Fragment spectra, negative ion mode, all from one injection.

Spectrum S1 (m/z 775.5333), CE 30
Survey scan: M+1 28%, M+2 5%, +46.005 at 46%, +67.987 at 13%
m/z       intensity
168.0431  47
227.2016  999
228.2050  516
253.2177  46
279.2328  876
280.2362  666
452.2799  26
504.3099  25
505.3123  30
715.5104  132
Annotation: [M+HCOO]- of PC 32:2, C40H76NO8P. What was isolated is the M+1 isotope of that ion. Retention time: 10.2 min.

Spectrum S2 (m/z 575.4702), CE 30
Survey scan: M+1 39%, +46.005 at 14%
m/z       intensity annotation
171.1025  25
193.1233  34
275.2016  48        C18H27O2-
279.2328  26
281.2485  999       C18H33O2-
293.2122  229       C18H29O3-
311.2226  250       C18H31O4-
575.4669  66        C36H63O5- precursor
Annotation: Ion formula probably C36H63O5-. Retention time: 10.6 min.

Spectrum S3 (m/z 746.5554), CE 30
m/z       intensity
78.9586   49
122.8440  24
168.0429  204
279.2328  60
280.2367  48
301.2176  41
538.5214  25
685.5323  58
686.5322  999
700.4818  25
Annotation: Composition C40H78N2O8P-; not identified further. What was isolated is the M+1 isotope of that ion. Retention time: 11.0 min.

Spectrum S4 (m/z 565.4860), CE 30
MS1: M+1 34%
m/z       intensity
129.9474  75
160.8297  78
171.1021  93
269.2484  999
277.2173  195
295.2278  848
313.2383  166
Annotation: Tentative formulas, best first: C35H65O5- (score 0.72, explains 85%). Assuming C35H65O5-: assigned ions: 313.2383 C18H33O4-, 295.2278 C18H31O3-, 277.2173 C18H29O2-, 269.2484 C17H33O2-, 171.1021 C9H15O3-. Retention time: 10.6 min.

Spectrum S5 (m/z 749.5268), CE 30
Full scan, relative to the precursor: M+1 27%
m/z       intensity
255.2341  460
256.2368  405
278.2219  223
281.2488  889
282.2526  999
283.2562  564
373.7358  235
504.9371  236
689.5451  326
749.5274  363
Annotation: Composition C40H76O10P-; not identified further. What was isolated is the M+2 isotope of that ion. Retention time: 10.7 min.

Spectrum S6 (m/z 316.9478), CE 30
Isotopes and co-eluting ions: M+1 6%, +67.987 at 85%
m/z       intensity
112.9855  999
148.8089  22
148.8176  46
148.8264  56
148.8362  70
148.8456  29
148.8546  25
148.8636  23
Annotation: Likely inorganic or metal-containing ion. Retention time: 10.2 min.

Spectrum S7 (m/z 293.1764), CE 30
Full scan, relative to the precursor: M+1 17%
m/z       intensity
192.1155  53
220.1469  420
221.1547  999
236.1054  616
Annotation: Tentative formulas, best first: C17H25O4- (score 0.88, explains 100%). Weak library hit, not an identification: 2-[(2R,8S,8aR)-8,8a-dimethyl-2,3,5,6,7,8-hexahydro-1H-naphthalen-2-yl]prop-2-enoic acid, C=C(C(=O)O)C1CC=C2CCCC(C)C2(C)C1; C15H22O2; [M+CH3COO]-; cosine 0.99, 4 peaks. Retention time: 10.8 min.

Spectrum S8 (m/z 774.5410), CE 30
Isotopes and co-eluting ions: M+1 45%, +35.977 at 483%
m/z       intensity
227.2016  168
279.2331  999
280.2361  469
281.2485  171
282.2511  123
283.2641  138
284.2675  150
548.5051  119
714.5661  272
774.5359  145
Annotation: Ion formula probably C42H78O10P-. Retention time: 11.0 min.

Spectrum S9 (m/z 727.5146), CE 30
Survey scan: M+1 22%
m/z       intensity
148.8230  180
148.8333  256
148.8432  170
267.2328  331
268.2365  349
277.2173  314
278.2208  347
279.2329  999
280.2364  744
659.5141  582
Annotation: Ion formula probably C40H73NO8P-. What was isolated is the M+1 isotope of that ion. Retention time: 10.7 min.

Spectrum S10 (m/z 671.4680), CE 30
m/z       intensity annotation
78.9588   333       O3P-
140.0117  915       C6H4O4-•
152.9957  447       C3H6O5P-
255.2330  999       C16H31O2-
279.2326  482       C18H31O2-
318.3552  61
391.2253  199       C19H36O6P-
406.7820  66
409.2356  132       C19H38O7P-
470.4796  59
Annotation: Tentatively the lipid PA 34:2 (C37H69O8P, [M-H]-). The spectrum may be mixed. Retention time: 10.7 min.

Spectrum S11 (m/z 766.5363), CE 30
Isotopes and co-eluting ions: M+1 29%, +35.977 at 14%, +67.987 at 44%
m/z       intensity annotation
279.2329  999       C18H31O2-
504.3091  30
507.6059  22
652.6217  21
706.5587  53
Annotation: Likely formula C43H78NO8P ([M-H]-, ion C43H77NO8P-). Retention time: 10.5 min.
Ranked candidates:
- 0.30 CCCCCC=CCC=CCCCCCCCC(=O)OCC(COP(=O)(O)OCCN(C)C)OC(=O)CCCCCCCC=CCC=CCCCCC as [M-H]-
- 0.04 CCCCCC=CCC=CCCCCCCCC(=O)OCC(OC(=O)CCCCCCCC=CCC=CCCCCC)OP(=O)(O)OCC[N+](C)(C)C as [M-H]-
- 0.66 not listed

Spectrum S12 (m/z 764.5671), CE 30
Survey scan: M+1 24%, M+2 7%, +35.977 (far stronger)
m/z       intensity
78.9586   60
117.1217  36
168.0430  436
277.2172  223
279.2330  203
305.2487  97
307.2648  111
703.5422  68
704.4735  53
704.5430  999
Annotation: Likely the lipid SM 34:1;O3 (C39H79N2O7P, [M+HCOO]-). What was isolated is the M+1 isotope of that ion. Retention time: 10.6 min.

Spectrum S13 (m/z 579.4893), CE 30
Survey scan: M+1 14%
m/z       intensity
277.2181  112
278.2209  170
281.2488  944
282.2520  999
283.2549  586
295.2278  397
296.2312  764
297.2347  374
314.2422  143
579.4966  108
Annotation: Ion formula probably C36H65O5-. What was isolated is the M+2 isotope of that ion. Retention time: 10.2 min.

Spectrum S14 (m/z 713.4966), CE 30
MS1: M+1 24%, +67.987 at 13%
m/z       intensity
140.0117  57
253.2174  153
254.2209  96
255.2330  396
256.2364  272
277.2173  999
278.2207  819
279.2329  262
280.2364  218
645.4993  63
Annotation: [M-H]- of PE 34:3, C39H72NO8P. What was isolated is the M+1 isotope of that ion. Retention time: 10.3 min.

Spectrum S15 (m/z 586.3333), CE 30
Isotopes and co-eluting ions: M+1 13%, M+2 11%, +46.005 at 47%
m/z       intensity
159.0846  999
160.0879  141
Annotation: Tentative formulas, best first: C32H48N3O5S- (score 0.14, explains 79%). Retention time: 11.0 min.

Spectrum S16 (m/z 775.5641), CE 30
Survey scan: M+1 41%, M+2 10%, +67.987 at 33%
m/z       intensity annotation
78.9587   71        O3P-
168.0430  527       C4H11NO4P-
227.2017  170       C14H27O2-
228.2050  100
251.2017  52        C16H27O2-
252.2060  27
255.2325  40        C16H31O2-
279.2329  152       C18H31O2-
280.2361  109
715.5399  999       C39H76N2O7P-
Annotation: Likely the lipid SM 35:2;O3 (C40H79N2O7P, [M+HCOO]-). Retention time: 10.6 min.

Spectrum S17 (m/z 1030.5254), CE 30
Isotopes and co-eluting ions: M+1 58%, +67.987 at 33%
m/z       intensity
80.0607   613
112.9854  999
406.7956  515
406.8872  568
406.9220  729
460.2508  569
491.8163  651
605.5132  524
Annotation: Ion formula probably C50H80NO21-. Some main peaks are unassigned, so the spectrum may be mixed. Retention time: 10.9 min.

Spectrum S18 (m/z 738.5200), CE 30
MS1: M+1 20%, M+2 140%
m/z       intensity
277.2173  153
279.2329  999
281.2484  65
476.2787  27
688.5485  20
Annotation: Tentative formulas, best first: C41H72NO10- (score 0.31, explains 94%); C39H78ClNO7P- (score 0.19, explains 94%). Retention time: 11.1 min.

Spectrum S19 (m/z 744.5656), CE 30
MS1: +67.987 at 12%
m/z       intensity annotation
89.0244   434       C3H5O3-
101.0241  329       C4H5O3-
113.0240  128       C5H5O3-
119.0345  223       C4H7O4-
179.0552  86        C6H11O6-
279.2330  368       C18H31O2-
281.2487  874       C18H33O2-
295.2278  107       C18H31O3-
536.5051  999       C34H66NO3-
698.5567  194       C40H76NO8-
Annotation: Tentatively the lipid HexCer 34:1;O2 (C40H77NO8, [M+HCOO]-). Retention time: 10.8 min.

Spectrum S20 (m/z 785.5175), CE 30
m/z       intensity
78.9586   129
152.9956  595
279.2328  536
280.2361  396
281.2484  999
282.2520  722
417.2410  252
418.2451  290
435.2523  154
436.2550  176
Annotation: Likely the lipid PS 36:3 (C42H76NO10P, [M-H]-). What was isolated is the M+1 isotope of that ion. Retention time: 10.2 min.

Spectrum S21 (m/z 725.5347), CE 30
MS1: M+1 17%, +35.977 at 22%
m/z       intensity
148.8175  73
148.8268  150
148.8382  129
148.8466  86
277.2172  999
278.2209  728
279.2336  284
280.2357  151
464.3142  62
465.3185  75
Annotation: Likely the lipid PE O-36:4 (C41H76NO7P, [M-H]-). What was isolated is the M+1 isotope of that ion. Retention time: 11.0 min.

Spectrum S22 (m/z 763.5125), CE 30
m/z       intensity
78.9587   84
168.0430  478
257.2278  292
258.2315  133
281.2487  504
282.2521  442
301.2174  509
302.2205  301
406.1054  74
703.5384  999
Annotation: Composition C43H73NO8P-; not identified further. What was isolated is the M+1 isotope of that ion. Retention time: 10.4 min.

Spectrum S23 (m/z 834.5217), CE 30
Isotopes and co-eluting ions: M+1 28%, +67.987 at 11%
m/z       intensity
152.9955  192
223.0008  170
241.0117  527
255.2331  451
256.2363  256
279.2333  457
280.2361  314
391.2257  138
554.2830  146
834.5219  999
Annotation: [M-H]- of PI 34:2, C43H79O13P. What was isolated is the M+1 isotope of that ion. Retention time: 10.1 min.

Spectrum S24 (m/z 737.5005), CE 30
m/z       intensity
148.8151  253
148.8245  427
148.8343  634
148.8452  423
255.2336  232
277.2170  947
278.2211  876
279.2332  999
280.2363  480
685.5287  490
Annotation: Composition C41H71NO8P-; not identified further. What was isolated is the M+1 isotope of that ion. Retention time: 10.5 min.

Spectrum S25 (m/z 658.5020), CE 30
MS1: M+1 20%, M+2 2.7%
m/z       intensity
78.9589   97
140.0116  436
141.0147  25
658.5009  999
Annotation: Likely the lipid PE-Cer 34:2;O2 (C36H71N2O6P, [M-H]-). What was isolated is the M+1 isotope of that ion. Retention time: 10.4 min.

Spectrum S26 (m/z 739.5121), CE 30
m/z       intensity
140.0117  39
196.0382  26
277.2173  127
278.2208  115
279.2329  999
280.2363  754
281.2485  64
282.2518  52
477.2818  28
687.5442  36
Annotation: [M-H]- of PE 36:4, C41H74NO8P. What was isolated is the M+1 isotope of that ion. Retention time: 10.9 min.

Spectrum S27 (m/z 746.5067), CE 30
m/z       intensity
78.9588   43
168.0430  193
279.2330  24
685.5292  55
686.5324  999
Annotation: Composition C40H74O10P-; not identified further. What was isolated is the M+1 isotope of that ion. The spectrum may be mixed. Retention time: 10.5 min.

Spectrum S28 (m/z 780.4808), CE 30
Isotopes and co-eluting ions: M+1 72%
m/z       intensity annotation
140.0117  21
255.2329  340       C16H31O2-
277.2172  999       C18H29O2-
279.2330  35
452.2787  59
712.4921  76
Annotation: Likely the lipid PE 34:3 (C39H72NO8P, [M-H+HCOONa]-). This ion alone may not settle the call. Retention time: 10.4 min.

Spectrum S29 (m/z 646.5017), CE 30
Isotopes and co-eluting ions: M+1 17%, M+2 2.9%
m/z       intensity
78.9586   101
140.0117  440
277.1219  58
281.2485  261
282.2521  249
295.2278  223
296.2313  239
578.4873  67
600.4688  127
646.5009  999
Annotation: Likely the lipid PE-Cer 33:1;O2 (C35H71N2O6P, [M-H]-). What was isolated is the M+1 isotope of that ion. Retention time: 10.3 min.

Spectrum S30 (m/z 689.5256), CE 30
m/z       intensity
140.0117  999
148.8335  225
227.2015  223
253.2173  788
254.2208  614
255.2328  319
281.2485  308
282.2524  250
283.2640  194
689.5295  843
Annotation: No annotation. The spectrum may be mixed. Retention time: 10.9 min.

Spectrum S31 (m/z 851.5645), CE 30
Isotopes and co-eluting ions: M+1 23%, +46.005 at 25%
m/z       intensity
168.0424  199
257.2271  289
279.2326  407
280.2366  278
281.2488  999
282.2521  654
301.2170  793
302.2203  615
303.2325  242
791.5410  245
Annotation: Composition C47H81NO10P-; not identified further. What was isolated is the M+1 isotope of that ion. Retention time: 10.4 min.

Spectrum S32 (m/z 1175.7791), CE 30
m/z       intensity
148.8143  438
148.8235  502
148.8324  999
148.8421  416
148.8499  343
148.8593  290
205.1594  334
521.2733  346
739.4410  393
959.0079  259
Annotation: Ion formula probably C73H107O12-. Some main peaks are unassigned, so the spectrum may be mixed. Retention time: 10.7 min.

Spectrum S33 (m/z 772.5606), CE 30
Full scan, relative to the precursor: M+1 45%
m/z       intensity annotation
89.0241   488       C3H5O3-
101.0240  517       C4H5O3-
148.8132  497
148.8237  466
148.8324  999
148.8428  596
269.2487  611       C17H33O2-
279.2326  611       C18H31O2-
546.4894  972       C35H64NO3-
712.5477  779       C41H76O9-•
Annotation: Composition C42H78NO11-; not identified further. Retention time: 10.6 min.

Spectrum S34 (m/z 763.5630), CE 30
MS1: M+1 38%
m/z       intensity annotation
78.9588   71        O3P-
122.9849  29
168.0430  428       C4H11NO4P-
281.2486  41        C18H33O2-
282.2523  32
301.2171  48        C20H29O2-
302.2208  35
703.5397  999       C38H76N2O7P-
Annotation: Likely formula C39H79N2O7P ([M+HCOO]-, ion C40H80N2O9P-). Retention time: 10.5 min.

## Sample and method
Organism: Helicoverpa armigera
MS platform: Thermo Fusion Tribrid Orbitrap
Study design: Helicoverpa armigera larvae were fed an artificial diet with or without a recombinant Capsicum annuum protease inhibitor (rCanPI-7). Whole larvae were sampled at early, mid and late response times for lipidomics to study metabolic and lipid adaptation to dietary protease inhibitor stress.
Sample metadata: medium: artificial diet; time: early response (0.5-6 h); material: whole larvae; treatment: artificial diet with rCanPI-7 protease inhibitor; method: negative mode
Data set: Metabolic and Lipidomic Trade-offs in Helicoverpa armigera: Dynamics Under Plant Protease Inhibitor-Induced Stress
